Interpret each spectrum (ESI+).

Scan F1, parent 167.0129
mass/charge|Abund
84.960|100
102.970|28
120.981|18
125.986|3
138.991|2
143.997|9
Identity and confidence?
Likely inorganic or metal-containing ion. Estimated probability 0.80. It comes off at 2.7 min.

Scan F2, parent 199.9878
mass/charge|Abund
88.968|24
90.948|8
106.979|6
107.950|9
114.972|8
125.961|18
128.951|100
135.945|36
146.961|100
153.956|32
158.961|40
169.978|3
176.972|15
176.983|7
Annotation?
Likely inorganic or metal-containing ion. Estimated probability 0.80. It comes off at 1.9 min.

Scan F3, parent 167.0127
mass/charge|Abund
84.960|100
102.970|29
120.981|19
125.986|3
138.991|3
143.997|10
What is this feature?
Likely inorganic or metal-containing ion. Estimated probability 0.80. It comes off at 3.7 min.

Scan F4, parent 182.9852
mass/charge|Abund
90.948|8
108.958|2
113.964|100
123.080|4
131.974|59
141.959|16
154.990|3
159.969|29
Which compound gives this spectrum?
Likely inorganic or metal-containing ion. Estimated probability 0.80. It comes off at 2.7 min.

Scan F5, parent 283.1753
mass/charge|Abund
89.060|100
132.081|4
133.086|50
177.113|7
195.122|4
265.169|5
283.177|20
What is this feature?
[M+H]+ of C12H26O7, probably Hexaethylene glycol, OCCOCCOCCOCCOCCOCCO. Likely class: Organooxygen compounds. Estimated probability 0.83. It comes off at 3.0 min.
Candidates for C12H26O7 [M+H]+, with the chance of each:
Hexaethylene glycol, OCCOCCOCCOCCOCCOCCO 0.83
none of these 0.17
Peak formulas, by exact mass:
283.177 = C12H27O7+ (precursor)
177.113 = C8H17O4+ (loss of C4H10O3)
133.086 = C6H13O3+ (loss of C6H14O4)
89.060 = C4H9O2+ (loss of C8H18O5)

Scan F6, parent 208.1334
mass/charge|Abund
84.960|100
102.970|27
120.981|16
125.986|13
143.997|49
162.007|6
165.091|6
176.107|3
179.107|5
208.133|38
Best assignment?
Composition C12H18NO2+; not identified further. A better scan would help confirm this. Some main peaks are unassigned, so the spectrum may be mixed. It comes off at 3.1 min.

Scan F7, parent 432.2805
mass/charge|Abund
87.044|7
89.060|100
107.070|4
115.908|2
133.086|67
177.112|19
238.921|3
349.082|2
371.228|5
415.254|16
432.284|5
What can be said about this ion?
[M+NH4]+ of C18H38O10, probably Nonaethylene glycol, OCCOCCOCCOCCOCCOCCOCCOCCOCCO. Likely class: Organooxygen compounds. Estimated probability 0.88. It comes off at 3.8 min.
Candidates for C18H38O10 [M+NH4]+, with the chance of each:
Nonaethylene glycol, OCCOCCOCCOCCOCCOCCOCCOCCOCCO 0.88
none of these 0.12
Peak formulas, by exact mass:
432.284 = C18H42NO10+ (precursor)
415.254 = C18H39O10+ (loss of NH3)
371.228 = C16H35O9+ (loss of C2H7NO)
177.112 = C8H17O4+
133.086 = C6H13O3+
107.070 = C4H11O3+
89.060 = C4H9O2+
87.044 = C4H7O2+

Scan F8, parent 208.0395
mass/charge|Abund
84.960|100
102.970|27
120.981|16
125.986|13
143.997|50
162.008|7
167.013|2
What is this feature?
Reads as calcium adduct ion (CaC7H10N3O2+). Estimated probability 0.80. It comes off at 3.2 min.

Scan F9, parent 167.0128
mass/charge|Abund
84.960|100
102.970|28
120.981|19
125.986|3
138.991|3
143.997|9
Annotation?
Likely inorganic or metal-containing ion. Estimated probability 0.80. It comes off at 2.0 min.

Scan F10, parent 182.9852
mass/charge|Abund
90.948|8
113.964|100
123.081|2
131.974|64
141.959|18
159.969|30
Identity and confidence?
Likely inorganic or metal-containing ion. Estimated probability 0.80. It comes off at 2.3 min.

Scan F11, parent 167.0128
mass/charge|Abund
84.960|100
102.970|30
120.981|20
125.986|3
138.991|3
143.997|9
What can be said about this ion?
Likely inorganic or metal-containing ion. Estimated probability 0.80. It comes off at 1.5 min.

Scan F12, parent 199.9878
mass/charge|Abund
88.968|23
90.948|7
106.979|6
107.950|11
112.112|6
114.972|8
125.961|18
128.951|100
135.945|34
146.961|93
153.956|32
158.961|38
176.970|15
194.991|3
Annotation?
Likely inorganic or metal-containing ion. Estimated probability 0.80. It comes off at 2.5 min.

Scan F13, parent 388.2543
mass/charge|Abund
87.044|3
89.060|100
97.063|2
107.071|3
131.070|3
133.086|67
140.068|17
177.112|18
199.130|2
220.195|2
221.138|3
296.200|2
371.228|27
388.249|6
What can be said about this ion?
[M+NH4]+ of C16H34O9, probably Octaethylene glycol, OCCOCCOCCOCCOCCOCCOCCOCCO. Likely class: Organooxygen compounds. Estimated probability 0.90. It comes off at 3.6 min.
Candidates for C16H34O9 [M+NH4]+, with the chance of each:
Octaethylene glycol, OCCOCCOCCOCCOCCOCCOCCOCCO 0.90
none of these 0.10
Peak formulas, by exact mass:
371.228 = C16H35O9+ (loss of NH3)
177.112 = C8H17O4+
133.086 = C6H13O3+
89.060 = C4H9O2+

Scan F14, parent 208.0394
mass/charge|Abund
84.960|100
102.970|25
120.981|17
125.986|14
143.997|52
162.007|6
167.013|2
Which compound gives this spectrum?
Reads as calcium adduct ion (CaC7H10N3O2+). Estimated probability 0.80. It comes off at 3.7 min.

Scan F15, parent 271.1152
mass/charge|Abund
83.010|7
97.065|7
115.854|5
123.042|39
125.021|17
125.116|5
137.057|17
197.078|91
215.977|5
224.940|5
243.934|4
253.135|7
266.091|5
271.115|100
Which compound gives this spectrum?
Ion formula probably C11H20NaO6+. Estimated probability 0.52. It comes off at 3.9 min.
Peak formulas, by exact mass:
271.115 = C11H20NaO6+ (precursor)
197.078 = C8H14NaO4+ (loss of C3H6O2)
137.057 = C6H10NaO2+ (loss of C5H10O4)
125.021 = C4H6NaO3+ (loss of C7H14O3)
123.042 = C5H8NaO2+ (loss of C6H12O4)
97.065 = C6H9O+ (loss of C5H11NaO5)
83.010 = C2H4NaO2+ (loss of C9H16O4)

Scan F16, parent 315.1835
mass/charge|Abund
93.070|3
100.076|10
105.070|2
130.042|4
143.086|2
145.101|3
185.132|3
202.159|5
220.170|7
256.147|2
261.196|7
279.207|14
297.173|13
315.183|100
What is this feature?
Precursor loses H2O to 297.173, HCl to 279.207. Small ions: 145.101 C11H13+, 143.086 C11H11+, 105.070 C8H9+, 100.076 C5H10NO+, 93.070 C7H9+. Candidate ion formulas, none certain: C16H28ClN2O2+ 0.16. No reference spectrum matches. It comes off at 4.3 min.

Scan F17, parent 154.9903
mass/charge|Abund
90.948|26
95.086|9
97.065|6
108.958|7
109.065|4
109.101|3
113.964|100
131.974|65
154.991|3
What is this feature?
Reads as iron adduct ion (FeC4H7N2O+). Estimated probability 0.92. It comes off at 2.8 min.

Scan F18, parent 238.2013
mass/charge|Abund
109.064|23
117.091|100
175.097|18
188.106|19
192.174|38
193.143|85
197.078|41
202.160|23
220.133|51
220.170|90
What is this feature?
Ion formula probably C11H28NO4+. A better scan would help confirm this. It comes off at 3.5 min.

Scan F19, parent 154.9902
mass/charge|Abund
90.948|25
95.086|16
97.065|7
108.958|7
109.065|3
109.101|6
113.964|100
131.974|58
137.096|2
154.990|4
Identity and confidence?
Reads as iron adduct ion (FeC4H7N2O+). Estimated probability 0.92. It comes off at 3.2 min.

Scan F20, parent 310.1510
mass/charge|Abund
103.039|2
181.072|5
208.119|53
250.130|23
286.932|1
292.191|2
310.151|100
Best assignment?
Ion formula probably C13H20N5O4+. Estimated probability 0.60. It comes off at 4.2 min.
Peak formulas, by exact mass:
310.151 = C13H20N5O4+ (precursor)
250.130 = C11H16N5O2+ (loss of C2H4O2)
208.119 = C9H14N5O+ (loss of C4H6O3)
181.072 = C7H9N4O2+ (loss of C6H11NO2)

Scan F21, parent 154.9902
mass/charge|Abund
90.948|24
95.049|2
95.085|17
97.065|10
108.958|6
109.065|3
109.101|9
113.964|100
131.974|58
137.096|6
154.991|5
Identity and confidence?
Reads as iron adduct ion (FeC4H7N2O+). Estimated probability 0.92. It comes off at 3.7 min.

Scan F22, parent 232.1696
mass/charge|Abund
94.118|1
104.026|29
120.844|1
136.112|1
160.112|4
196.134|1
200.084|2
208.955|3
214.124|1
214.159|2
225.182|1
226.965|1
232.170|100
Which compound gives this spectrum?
Ion formula probably C15H22NO+. Estimated probability 0.88. It comes off at 3.3 min.
Candidates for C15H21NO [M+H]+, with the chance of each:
1-(4-phenylpiperidin-4-yl)butan-1-one, CCCC(=O)C1(c2ccccc2)CCNCC1 0.15
CCC(=O)C1CCC(C)c2ccc(C)nc2C1 0.07
C=C(C)C1(O)CCC(C)c2ccc(C)nc2C1 (in silico) 0.04
none of these 0.74
Peak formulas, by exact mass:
232.170 = C15H22NO+ (precursor)
214.159 = C15H20N+ (loss of H2O)
160.112 = C11H14N+ (loss of C4H8O)
104.026 = C7H4O+•

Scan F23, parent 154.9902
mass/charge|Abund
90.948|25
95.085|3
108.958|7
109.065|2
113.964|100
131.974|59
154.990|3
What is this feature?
Reads as iron adduct ion (FeC4H7N2O+). Estimated probability 0.92. It comes off at 1.7 min.

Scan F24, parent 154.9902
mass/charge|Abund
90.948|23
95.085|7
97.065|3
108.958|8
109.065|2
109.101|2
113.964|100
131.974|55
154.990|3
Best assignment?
Reads as iron adduct ion (FeC4H7N2O+). Estimated probability 0.92. It comes off at 2.2 min.

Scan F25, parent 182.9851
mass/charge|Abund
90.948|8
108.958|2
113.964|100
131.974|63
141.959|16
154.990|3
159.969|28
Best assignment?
Likely inorganic or metal-containing ion. Estimated probability 0.80. It comes off at 1.8 min.

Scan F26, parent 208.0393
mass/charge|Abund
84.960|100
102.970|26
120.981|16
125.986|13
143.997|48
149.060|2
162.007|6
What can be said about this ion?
Reads as calcium adduct ion (CaC7H10N3O2+). Estimated probability 0.80. It comes off at 2.5 min.

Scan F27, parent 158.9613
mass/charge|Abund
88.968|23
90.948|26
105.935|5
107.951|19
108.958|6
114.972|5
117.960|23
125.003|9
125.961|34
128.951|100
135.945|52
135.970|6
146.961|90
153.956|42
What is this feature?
Likely inorganic or metal-containing ion. Estimated probability 0.80. It comes off at 1.6 min.

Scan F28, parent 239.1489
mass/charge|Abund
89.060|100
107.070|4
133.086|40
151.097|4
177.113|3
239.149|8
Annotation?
[M+H]+ of C10H22O6, probably pentaethylene glycol, OCCOCCOCCOCCOCCO. Estimated probability 0.90. It comes off at 2.5 min.
Candidates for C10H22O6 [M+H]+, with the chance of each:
pentaethylene glycol, OCCOCCOCCOCCOCCO 0.90
none of these 0.10
Peak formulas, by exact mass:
239.149 = C10H23O6+ (precursor)
133.086 = C6H13O3+ (loss of C4H10O3)
107.070 = C4H11O3+ (loss of C6H12O3)
89.060 = C4H9O2+ (loss of C6H14O4)

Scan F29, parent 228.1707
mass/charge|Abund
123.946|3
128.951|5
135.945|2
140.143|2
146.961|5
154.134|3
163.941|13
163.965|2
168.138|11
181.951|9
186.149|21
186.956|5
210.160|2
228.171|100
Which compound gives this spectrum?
Ion formula probably C11H22N3O2+. The call may need more than this one scan. It comes off at 3.9 min.

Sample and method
Source given for the study: environmental samples
Acquired on: Q Exactive
Study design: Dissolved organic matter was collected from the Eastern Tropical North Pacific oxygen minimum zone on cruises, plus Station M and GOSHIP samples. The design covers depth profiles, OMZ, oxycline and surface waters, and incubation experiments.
This injection: method: C18 reverse phase, Q Exactive, positive ESI; setting: oxycline; material: dissolved organic matter from seawater (PPL extract); extract: solid phase extraction (PPL), methanol
Data set: Lab ETNP 2017 and 2018
